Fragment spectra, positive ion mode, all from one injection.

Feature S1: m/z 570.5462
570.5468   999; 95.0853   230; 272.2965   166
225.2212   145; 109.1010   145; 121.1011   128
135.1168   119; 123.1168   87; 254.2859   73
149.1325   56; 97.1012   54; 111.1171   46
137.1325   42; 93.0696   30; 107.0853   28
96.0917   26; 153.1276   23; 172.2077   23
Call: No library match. No confident formula. Fragments with one fitting formula: 153.1276 C10H17O+, 149.1325 C11H17+, 137.1325 C10H17+, 135.1168 C10H15+, 123.1168 C9H15+, 121.1011 C9H13+, 111.1171 C8H15+, 109.1010 C8H13+, 107.0853 C8H11+, 97.1012 C7H13+, 95.0853 C7H11+, 93.0696 C7H9+. Elutes at 16.1 min.

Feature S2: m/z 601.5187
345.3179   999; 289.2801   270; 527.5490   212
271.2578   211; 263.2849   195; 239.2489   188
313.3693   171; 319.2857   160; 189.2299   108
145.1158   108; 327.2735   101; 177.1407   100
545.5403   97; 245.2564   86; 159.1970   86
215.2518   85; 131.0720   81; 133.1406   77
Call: Best ion formula, uncertain: C39H69O4+. Elutes at 16.0 min.

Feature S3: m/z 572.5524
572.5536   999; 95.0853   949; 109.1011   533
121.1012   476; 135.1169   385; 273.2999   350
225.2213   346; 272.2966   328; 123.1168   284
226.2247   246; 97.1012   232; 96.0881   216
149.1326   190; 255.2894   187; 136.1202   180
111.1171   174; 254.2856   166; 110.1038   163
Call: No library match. No confident formula. Fragments with one fitting formula: 149.1326 C11H17+, 135.1169 C10H15+, 123.1168 C9H15+, 121.1012 C9H13+, 111.1171 C8H15+, 109.1011 C8H13+, 97.1012 C7H13+, 95.0853 C7H11+. Elutes at 16.2 min.

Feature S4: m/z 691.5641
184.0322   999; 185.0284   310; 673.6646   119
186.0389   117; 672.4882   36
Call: Likely inorganic or metal-containing ion. This scan alone may not settle the call. Estimated probability 0.71. Elutes at 17.2 min.

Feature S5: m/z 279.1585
149.0232   999 C8H5O3+; 262.1828   31; 103.9812   22
230.9304   22
Call: Ion C16H23O4+, likely [M+H]+ of C16H22O4; structure open. Class: Benzene and substituted derivatives. Estimated probability 0.90. Elutes at 16.4 min.
Possible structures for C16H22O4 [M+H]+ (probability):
- Diisobutyl phthalate, CC(C)COC(=O)c1ccccc1C(=O)OCC(C)C 0.29
- Dibutyl phthalate, CCCCOC(=O)c1ccccc1C(=O)OCCCC 0.08
- Octyl hydrogen phthalate, CCCCCCCCOC(=O)c1ccccc1C(=O)O 0.06
- none of these 0.57

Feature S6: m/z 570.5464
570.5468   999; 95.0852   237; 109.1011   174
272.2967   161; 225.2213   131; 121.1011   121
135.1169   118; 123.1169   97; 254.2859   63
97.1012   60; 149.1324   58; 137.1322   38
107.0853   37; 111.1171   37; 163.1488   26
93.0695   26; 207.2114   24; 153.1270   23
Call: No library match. No confident formula. Fragments with one fitting formula: 149.1324 C11H17+, 137.1322 C10H17+, 135.1169 C10H15+, 123.1169 C9H15+, 121.1011 C9H13+, 111.1171 C8H15+, 109.1011 C8H13+, 107.0853 C8H11+, 97.1012 C7H13+, 95.0852 C7H11+, 93.0695 C7H9+. Elutes at 16.3 min.

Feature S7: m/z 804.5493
184.0732   999 C5H15NO4P+; 146.9818   799; 620.4729   615
621.4764   268; 598.4907   248; 599.4938   107
619.4689   106 C34H68O7P+; 744.4644   82; 147.9852   49
124.9997   42 C2H6O4P+; 597.4870   37; 745.4684   36
466.2404   31
Call: Ion C46H79NO8P+, likely [M+H]+ of C46H78NO8P; structure open. Estimated probability 0.72. Elutes at 16.3 min.

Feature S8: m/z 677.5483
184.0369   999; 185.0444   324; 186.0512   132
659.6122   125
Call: Best ion formula, uncertain: C37H76N2O6P+. The selected precursor is its M+2 isotope peak. Estimated probability 0.50. Elutes at 16.0 min.

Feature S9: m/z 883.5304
623.4856   999; 282.9450   764 C4H5NaO11P+; 601.5086   340
641.5876   76 C43H77O3+; 825.7081   22; 264.9527   20
Call: Ion C45H81NaO13P+, likely [M+Na]+ of C45H81O13P; structure open. This scan alone may not settle the call. Estimated probability 0.77. Elutes at 15.9 min.

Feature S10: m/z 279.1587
149.0231   999 C8H5O3+; 262.1806   46; 153.8508   21
178.0182   21; 94.8885   21
Call: Ion C16H23O4+, likely [M+H]+ of C16H22O4; structure open. Class: Benzene and substituted derivatives. Estimated probability 0.73. Elutes at 15.7 min.
Possible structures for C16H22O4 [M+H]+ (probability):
- Diisobutyl phthalate, CC(C)COC(=O)c1ccccc1C(=O)OCC(C)C 0.29
- Dibutyl phthalate, CCCCOC(=O)c1ccccc1C(=O)OCCCC 0.08
- Octyl hydrogen phthalate, CCCCCCCCOC(=O)c1ccccc1C(=O)O 0.06
- none of these 0.57

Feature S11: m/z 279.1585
149.0231   999 C8H5O3+; 262.1793   40
Call: Ion C16H23O4+, likely [M+H]+ of C16H22O4; structure open. Class: Benzene and substituted derivatives. Estimated probability 0.77. Elutes at 17.0 min.
Possible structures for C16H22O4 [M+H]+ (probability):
- Dibutyl phthalate, CCCCOC(=O)c1ccccc1C(=O)OCCCC 0.27
- Diisobutyl phthalate, CC(C)COC(=O)c1ccccc1C(=O)OCC(C)C 0.08
- Octyl hydrogen phthalate, CCCCCCCCOC(=O)c1ccccc1C(=O)O 0.06
- none of these 0.59

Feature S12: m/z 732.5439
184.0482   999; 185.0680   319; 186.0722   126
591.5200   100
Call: Best ion formula, uncertain: C40H77NO8P+. The selected precursor is its M+2 isotope peak. Elutes at 17.1 min.

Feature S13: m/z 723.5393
540.4753   999; 664.4682   379 C36H68NNaO6P+; 146.9818   116 C2H5NaO4P+
723.5424   36 precursor; 500.4832   26; 518.4926   25
Call: A weak lead: SM 34:2;O2, C39H77N2O6P, [M+Na]+. Estimated probability 0.55. Elutes at 16.5 min.

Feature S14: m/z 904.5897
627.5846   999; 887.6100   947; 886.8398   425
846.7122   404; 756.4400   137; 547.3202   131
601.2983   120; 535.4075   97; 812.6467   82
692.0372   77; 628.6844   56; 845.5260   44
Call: A weak lead: PI 38:4, C47H83O13P, [M+NH4]+. Some main peaks are unassigned, so the spectrum may be mixed. Elutes at 17.2 min.

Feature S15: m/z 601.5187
601.5187   999 precursor; 95.0853   421 C7H11+; 109.1010   309 C8H13+
121.1011   218 C9H13+; 93.0696   192 C7H9+; 107.0854   188 C8H11+
123.1167   171 C9H15+; 163.1481   154 C12H19+; 135.1167   135 C10H15+
97.1009   106 C7H13+; 239.2371   81 C16H31O+; 119.0854   78 C9H11+
149.1326   75 C11H17+; 105.0696   73 C8H9+; 133.1013   65 C10H13+
137.1325   62 C10H17+; 161.1326   59 C12H17+; 91.0539   59 C7H7+
Call: Ion C39H69O4+, likely [M+H-H2O]+ of C39H70O5; structure open. Estimated probability 0.81. Elutes at 16.0 min.

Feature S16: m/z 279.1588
149.0233   999 C8H5O3+; 262.1807   27
Call: [M+H]+ of C16H22O4; a weak lead is Dibutyl phthalate, CCCCOC(=O)c1ccccc1C(=O)OCCCC or something close to it. Class: Benzene and substituted derivatives. Estimated probability 0.57. Elutes at 15.9 min.
Possible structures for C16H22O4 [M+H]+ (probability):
- Dibutyl phthalate, CCCCOC(=O)c1ccccc1C(=O)OCCCC 0.38
- Octyl hydrogen phthalate, CCCCCCCCOC(=O)c1ccccc1C(=O)O 0.08
- Diisobutyl phthalate, CC(C)COC(=O)c1ccccc1C(=O)OCC(C)C 0.07
- Butyl isobutyl phthalate, CCCCOC(=O)c1ccccc1C(=O)OCC(C)C 0.04
- 2-Methyl butyl propyl phthalate, CCCOC(=O)c1ccccc1C(=O)OCC(C)CC 0.03
- none of these 0.40

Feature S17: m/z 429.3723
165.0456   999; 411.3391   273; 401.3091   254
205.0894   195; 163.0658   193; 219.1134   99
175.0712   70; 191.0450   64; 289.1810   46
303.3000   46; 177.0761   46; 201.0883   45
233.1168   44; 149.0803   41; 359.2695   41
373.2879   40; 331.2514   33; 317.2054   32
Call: Ion formula C29H49O2+; adduct and structure open. This scan alone may not settle the call. Some main peaks are unassigned, so the spectrum may be mixed. Elutes at 15.9 min.

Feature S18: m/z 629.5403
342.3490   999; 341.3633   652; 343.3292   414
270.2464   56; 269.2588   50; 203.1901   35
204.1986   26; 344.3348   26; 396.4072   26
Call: Best ion formula, uncertain: C41H71O4+. The selected precursor is its M+2 isotope peak. Elutes at 17.2 min.

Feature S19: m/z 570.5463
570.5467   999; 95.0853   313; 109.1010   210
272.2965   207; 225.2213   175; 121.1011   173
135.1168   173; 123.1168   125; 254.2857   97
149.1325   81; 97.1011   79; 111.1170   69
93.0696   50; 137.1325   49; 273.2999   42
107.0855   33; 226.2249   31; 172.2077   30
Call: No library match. No confident formula. Fragments with one fitting formula: 149.1325 C11H17+, 137.1325 C10H17+, 135.1168 C10H15+, 123.1168 C9H15+, 121.1011 C9H13+, 111.1170 C8H15+, 109.1010 C8H13+, 107.0855 C8H11+, 97.1011 C7H13+, 95.0853 C7H11+, 93.0696 C7H9+. Elutes at 16.3 min.

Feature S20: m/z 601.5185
601.5186   999 precursor; 95.0853   455 C7H11+; 109.1010   320 C8H13+
121.1011   195 C9H13+; 123.1167   189 C9H15+; 265.2526   167 C18H33O+
135.1168   166 C10H15+; 97.1009   157 C7H13+; 263.2368   156 C18H31O+
93.0696   138 C7H9+; 107.0854   111 C8H11+; 149.1324   109 C11H17+
163.1481   96 C12H19+; 137.1325   82 C10H17+; 133.1011   77 C10H13+
111.1167   73 C8H15+; 161.1324   69 C12H17+; 175.1483   67 C13H19+
Call: Ion C39H69O4+, likely [M+H-H2O]+ of C39H70O5; structure open. Estimated probability 0.84. Elutes at 15.8 min.

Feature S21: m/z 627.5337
341.3050   999 C21H41O3+; 95.0853   366 C7H11+; 627.5350   283 precursor
119.0855   280 C9H11+; 91.0539   252 C7H7+; 109.1010   224 C8H13+
105.0697   220 C8H9+; 133.1012   220 C10H13+; 203.1795   211 C15H23+
93.0696   150 C7H9+; 97.1009   122 C7H13+; 123.1167   116 C9H15+
131.0855   114 C10H11+; 395.3155   111 C24H43O4+; 147.1169   104 C11H15+
121.1011   99 C9H13+; 107.0854   98 C8H11+; 117.0698   89 C9H9+
Call: Best ion formula, uncertain: C41H71O4+. Elutes at 17.1 min.

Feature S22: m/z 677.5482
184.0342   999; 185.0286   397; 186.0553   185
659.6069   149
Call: Best ion formula, uncertain: C37H76N2O6P+. The selected precursor is its M+2 isotope peak. Elutes at 16.2 min.

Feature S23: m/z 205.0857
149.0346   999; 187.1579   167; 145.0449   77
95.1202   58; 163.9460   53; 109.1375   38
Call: Best ion formula, uncertain: C12H13O3+. Some main peaks are unassigned, so the spectrum may be mixed. Elutes at 15.9 min.

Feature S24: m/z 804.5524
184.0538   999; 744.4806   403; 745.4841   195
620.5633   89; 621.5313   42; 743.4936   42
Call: Best ion formula, uncertain: C46H79NO8P+. This scan alone may not settle the call. Elutes at 16.6 min.

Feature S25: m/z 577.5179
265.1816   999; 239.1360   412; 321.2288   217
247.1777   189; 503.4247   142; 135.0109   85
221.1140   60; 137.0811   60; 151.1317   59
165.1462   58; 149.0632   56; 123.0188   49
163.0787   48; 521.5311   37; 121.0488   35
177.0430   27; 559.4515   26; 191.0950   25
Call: Ion formula C37H69O4+; adduct and structure open. This scan alone may not settle the call. Elutes at 16.8 min.

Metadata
Source: Homo sapiens
Instrument: LTQ Velos ETD
This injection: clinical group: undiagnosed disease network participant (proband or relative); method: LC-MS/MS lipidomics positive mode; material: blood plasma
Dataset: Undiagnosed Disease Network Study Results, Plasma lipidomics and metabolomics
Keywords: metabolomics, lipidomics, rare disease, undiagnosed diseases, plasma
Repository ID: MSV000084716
